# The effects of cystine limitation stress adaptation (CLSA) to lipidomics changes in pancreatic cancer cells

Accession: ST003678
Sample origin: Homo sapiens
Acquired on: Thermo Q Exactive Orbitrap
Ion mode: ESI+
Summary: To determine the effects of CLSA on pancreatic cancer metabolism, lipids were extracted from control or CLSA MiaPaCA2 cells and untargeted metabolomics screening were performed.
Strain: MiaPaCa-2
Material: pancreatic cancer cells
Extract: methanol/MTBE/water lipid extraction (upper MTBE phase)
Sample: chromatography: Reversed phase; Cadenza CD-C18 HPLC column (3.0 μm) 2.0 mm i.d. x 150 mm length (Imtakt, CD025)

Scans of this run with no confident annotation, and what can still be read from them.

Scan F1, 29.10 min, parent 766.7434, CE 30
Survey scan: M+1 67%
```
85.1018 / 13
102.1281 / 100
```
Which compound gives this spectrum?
Ion formula probably C52H96NO2+. A better scan would help confirm this. (p = 0.73).
Fragment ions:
102.1281 C6H16N+
85.1018 C6H13+

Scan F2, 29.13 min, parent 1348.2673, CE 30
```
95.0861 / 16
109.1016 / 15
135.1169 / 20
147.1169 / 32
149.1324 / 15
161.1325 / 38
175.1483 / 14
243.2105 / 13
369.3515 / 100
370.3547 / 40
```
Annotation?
Small ions: 161.1325 C12H17+, 149.1324 C11H17+, 147.1169 C11H15+, 135.1169 C10H15+, 109.1016 C8H13+, 95.0861 C7H11+.

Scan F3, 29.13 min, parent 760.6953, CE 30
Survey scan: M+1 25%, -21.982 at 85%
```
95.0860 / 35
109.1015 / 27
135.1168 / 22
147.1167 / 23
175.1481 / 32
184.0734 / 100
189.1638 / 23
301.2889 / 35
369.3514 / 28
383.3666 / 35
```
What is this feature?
Small ions: 147.1167 C11H15+, 135.1168 C10H15+, 109.1015 C8H13+, 95.0860 C7H11+.

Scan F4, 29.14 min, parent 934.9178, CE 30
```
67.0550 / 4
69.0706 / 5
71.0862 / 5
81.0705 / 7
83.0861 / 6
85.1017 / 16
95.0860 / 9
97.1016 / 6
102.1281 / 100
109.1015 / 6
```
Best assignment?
Small ions: 109.1015 C8H13+, 102.1281 C6H16N+, 97.1016 C7H13+, 95.0860 C7H11+, 85.1017 C6H13+, 83.0861 C6H11+, 81.0705 C6H9+, 71.0862 C5H11+. The spectrum may be mixed.

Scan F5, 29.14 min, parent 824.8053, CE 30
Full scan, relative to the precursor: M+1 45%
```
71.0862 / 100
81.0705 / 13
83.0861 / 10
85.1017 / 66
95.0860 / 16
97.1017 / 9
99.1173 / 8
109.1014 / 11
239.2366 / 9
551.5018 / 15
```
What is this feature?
Ion formula probably C52H106NO5+.
Fragment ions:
239.2366 C16H31O+
109.1014 C8H13+
99.1173 C7H15+
97.1017 C7H13+
95.0860 C7H11+
85.1017 C6H13+
83.0861 C6H11+
81.0705 C6H9+
71.0862 C5H11+

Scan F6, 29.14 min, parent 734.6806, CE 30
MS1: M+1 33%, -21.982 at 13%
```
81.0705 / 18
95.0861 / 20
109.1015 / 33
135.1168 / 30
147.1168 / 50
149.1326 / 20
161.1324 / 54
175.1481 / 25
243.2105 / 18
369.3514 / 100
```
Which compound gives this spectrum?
Ion formula probably C50H88NO2+. Likely class: Steroids and steroid derivatives. (p = 0.70).
Fragment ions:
369.3514 C27H45+
243.2105 C18H27+
175.1481 C13H19+
161.1324 C12H17+
149.1326 C11H17+
147.1168 C11H15+
135.1168 C10H15+
109.1015 C8H13+
95.0861 C7H11+
81.0705 C6H9+

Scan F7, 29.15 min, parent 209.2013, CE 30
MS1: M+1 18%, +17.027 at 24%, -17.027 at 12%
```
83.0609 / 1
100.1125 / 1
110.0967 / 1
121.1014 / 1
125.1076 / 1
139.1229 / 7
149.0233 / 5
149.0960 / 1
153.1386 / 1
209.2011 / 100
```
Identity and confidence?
Ion formula probably C13H25N2+. (p = 0.87).
Fragment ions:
209.2011 C13H25N2+ (precursor)
153.1386 C9H17N2+ (C4H8 lost)
139.1229 C8H15N2+ (C5H10 lost)
125.1076 C7H13N2+ (C6H12 lost)
121.1014 C9H13+ (C4H12N2 lost)
110.0967 C7H12N+ (C6H13N lost)
100.1125 C6H14N+
83.0609 C4H7N2+

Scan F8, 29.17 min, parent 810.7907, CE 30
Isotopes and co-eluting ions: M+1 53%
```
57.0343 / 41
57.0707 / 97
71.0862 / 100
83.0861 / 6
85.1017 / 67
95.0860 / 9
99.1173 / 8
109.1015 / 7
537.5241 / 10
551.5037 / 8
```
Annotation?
Ion C51H104NO5+, likely [M+NH4]+ of C51H100O5; structure open. Likely class: Glycerolipids. (p = 0.89).
Fragment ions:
537.5241 C35H69O3+
109.1015 C8H13+
99.1173 C7H15+
95.0860 C7H11+
85.1017 C6H13+
83.0861 C6H11+
71.0862 C5H11+
57.0707 C4H9+
57.0343 C3H5O+

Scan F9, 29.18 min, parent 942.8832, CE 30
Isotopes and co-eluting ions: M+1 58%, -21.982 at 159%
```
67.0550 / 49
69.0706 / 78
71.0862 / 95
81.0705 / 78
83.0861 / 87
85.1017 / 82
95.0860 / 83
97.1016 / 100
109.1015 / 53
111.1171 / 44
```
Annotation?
Ion formula probably C61H116NO5+. (p = 0.61).
Fragment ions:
111.1171 C8H15+
109.1015 C8H13+
97.1016 C7H13+
95.0860 C7H11+
85.1017 C6H13+
83.0861 C6H11+
81.0705 C6H9+
71.0862 C5H11+
69.0706 C5H9+
67.0550 C5H7+

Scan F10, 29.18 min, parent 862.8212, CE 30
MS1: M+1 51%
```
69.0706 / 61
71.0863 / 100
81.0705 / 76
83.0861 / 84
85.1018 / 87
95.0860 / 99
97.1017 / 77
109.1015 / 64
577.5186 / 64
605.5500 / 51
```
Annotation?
Ion formula probably C55H108NO5+. (p = 0.67).
Fragment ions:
605.5500 C39H73O4+
577.5186 C37H69O4+
109.1015 C8H13+
97.1017 C7H13+
95.0860 C7H11+
85.1018 C6H13+
83.0861 C6H11+
81.0705 C6H9+
71.0863 C5H11+
69.0706 C5H9+

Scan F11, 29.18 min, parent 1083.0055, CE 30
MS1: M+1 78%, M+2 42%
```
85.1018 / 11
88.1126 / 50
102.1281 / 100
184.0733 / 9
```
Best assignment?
Ion formula probably C70H132NO6+. (p = 0.51).
Fragment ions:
85.1018 C6H13+

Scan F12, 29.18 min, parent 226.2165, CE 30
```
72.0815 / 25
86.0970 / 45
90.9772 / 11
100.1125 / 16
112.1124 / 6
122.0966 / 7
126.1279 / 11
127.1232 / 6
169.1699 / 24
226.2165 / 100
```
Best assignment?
Ion C14H28NO+, likely [M+H]+ of C14H27NO; structure open. (p = 0.73).
Fragment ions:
226.2165 C14H28NO+ (precursor)
126.1279 C8H16N+
122.0966 C8H12N+
112.1124 C7H14N+
100.1125 C6H14N+
86.0970 C5H12N+
72.0815 C4H10N+

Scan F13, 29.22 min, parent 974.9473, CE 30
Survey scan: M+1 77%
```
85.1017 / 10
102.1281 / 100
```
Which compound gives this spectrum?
Small ions: 102.1281 C6H16N+, 85.1017 C6H13+.

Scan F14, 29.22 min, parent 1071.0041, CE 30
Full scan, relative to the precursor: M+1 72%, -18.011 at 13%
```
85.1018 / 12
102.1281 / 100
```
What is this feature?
Ion formula probably C69H132NO6+. (p = 0.77).
Fragment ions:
85.1018 C6H13+

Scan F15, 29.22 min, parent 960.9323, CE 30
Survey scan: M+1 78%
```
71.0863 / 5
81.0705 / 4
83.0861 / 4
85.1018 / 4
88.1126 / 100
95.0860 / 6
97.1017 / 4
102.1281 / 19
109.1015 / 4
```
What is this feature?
Small ions: 102.1281 C6H16N+, 95.0860 C7H11+, 88.1126 C5H14N+.

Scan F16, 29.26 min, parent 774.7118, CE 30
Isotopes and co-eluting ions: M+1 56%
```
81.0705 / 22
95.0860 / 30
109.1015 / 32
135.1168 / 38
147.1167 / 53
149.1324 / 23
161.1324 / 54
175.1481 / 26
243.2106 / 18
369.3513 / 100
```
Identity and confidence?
Tentatively the lipid CE 26:4 (C53H88O2, [M+NH4]+). (p = 0.51).
Fragment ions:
369.3513 C27H45+
243.2106 C18H27+
175.1481 C13H19+
161.1324 C12H17+
149.1324 C11H17+
147.1167 C11H15+
135.1168 C10H15+
109.1015 C8H13+
95.0860 C7H11+
81.0705 C6H9+

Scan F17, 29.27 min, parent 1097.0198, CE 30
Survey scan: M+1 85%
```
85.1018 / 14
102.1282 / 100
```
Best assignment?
Ion formula probably C71H134NO6+. (p = 0.56).
Fragment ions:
85.1018 C6H13+

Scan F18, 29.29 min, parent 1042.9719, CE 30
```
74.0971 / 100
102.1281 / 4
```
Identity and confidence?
Ion formula probably C67H128NO6+. Likely class: Glycerolipids. (p = 0.83)

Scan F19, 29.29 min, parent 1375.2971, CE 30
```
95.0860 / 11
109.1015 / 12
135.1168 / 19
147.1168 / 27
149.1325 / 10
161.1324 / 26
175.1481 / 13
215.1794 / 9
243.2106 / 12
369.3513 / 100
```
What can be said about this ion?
Tentatively the lipid CE 20:1 (C47H82O2, [2M+NH4]+). Another ion of the same compound would help confirm this. (p = 0.86).
Fragment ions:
369.3513 C27H45+
243.2106 C18H27+
215.1794 C16H23+
175.1481 C13H19+
161.1324 C12H17+
149.1325 C11H17+
147.1168 C11H15+
135.1168 C10H15+
109.1015 C8H13+
95.0860 C7H11+

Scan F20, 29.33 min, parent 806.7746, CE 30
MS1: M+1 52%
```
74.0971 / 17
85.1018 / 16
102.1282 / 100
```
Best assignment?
Small ions: 102.1282 C6H16N+, 85.1018 C6H13+, 74.0971 C4H12N+.

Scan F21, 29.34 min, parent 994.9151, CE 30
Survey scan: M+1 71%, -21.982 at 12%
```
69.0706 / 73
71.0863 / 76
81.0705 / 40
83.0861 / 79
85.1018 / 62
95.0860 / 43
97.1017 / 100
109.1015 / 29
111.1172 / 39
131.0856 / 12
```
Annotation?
Ion formula probably C65H120NO5+. Another ion of the same compound would help confirm this. (p = 0.87).
Fragment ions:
131.0856 C10H11+
111.1172 C8H15+
109.1015 C8H13+
97.1017 C7H13+
95.0860 C7H11+
85.1018 C6H13+
83.0861 C6H11+
81.0705 C6H9+
71.0863 C5H11+
69.0706 C5H9+

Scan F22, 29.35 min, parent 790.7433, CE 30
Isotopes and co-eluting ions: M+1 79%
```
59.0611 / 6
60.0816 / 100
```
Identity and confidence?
Small ions: 60.0816 C3H10N+, 59.0611 C2H7N2+.

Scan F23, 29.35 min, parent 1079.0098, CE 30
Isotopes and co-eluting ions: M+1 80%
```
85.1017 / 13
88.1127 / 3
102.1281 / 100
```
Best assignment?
Small ions: 102.1281 C6H16N+, 85.1017 C6H13+.

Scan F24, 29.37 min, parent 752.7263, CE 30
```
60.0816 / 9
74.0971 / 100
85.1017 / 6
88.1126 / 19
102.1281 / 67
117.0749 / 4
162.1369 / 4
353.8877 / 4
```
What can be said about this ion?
Ion formula probably C51H94NO2+. (p = 0.86).
Fragment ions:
85.1017 C6H13+

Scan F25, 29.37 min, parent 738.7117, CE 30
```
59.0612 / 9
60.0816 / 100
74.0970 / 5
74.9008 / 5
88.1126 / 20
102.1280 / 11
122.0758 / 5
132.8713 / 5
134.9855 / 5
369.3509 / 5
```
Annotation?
Small ions: 102.1280 C6H16N+, 88.1126 C5H14N+, 74.0970 C4H12N+, 60.0816 C3H10N+. Candidate ion formulas, none certain: C50H92NO2+ 0.87.

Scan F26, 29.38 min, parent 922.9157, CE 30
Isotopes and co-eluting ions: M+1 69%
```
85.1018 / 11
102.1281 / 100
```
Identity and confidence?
Ion formula probably C59H120NO5+. (p = 0.72).
Fragment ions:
85.1018 C6H13+

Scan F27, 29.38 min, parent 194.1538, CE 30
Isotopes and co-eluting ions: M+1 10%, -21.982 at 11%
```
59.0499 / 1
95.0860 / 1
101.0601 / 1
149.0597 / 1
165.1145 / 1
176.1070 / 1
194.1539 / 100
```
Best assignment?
Ion formula C12H20NO+; adduct and structure open.

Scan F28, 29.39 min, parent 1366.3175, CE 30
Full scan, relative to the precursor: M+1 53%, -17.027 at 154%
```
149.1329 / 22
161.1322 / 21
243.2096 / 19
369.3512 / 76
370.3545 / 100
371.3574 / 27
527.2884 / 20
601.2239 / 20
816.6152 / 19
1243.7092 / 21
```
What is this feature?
Small ions: 161.1322 C12H17+, 149.1329 C11H17+.

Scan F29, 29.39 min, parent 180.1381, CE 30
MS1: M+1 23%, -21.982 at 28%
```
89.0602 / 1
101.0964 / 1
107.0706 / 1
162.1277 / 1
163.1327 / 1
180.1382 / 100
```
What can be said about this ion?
Ion formula C11H18NO+; adduct and structure open.

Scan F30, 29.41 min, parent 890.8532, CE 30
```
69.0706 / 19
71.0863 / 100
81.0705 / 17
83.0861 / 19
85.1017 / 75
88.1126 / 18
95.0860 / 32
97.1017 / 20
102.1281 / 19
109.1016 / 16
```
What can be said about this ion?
Ion formula probably C57H112NO5+. The spectrum may be mixed.
Fragment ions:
109.1016 C8H13+
97.1017 C7H13+
95.0860 C7H11+
85.1017 C6H13+
83.0861 C6H11+
81.0705 C6H9+
71.0863 C5H11+
69.0706 C5H9+

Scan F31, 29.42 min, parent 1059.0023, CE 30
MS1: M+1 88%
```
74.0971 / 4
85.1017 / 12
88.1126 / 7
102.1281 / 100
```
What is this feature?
Small ions: 102.1281 C6H16N+, 88.1126 C5H14N+, 85.1017 C6H13+.

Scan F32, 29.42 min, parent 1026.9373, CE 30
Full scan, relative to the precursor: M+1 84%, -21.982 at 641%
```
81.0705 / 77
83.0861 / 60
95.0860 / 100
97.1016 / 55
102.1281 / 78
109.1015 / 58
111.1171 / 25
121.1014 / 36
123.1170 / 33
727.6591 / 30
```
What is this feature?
Small ions: 123.1170 C9H15+, 121.1014 C9H13+, 111.1171 C8H15+, 109.1015 C8H13+, 102.1281 C6H16N+, 97.1016 C7H13+, 95.0860 C7H11+, 83.0861 C6H11+, 81.0705 C6H9+.

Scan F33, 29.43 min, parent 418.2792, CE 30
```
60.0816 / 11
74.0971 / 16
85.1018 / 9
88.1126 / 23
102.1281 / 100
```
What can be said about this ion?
Small ions: 102.1281 C6H16N+, 88.1126 C5H14N+, 85.1018 C6H13+, 74.0971 C4H12N+, 60.0816 C3H10N+. Candidate ion formulas, none certain: C21H40NO7+ 0.74.

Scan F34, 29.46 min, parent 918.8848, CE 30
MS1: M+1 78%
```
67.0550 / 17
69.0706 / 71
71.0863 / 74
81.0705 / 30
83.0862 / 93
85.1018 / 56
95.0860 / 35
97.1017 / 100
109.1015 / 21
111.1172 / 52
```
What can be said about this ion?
Ion formula probably C59H116NO5+.
Fragment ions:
111.1172 C8H15+
109.1015 C8H13+
97.1017 C7H13+
95.0860 C7H11+
85.1018 C6H13+
83.0862 C6H11+
81.0705 C6H9+
71.0863 C5H11+
69.0706 C5H9+
67.0550 C5H7+
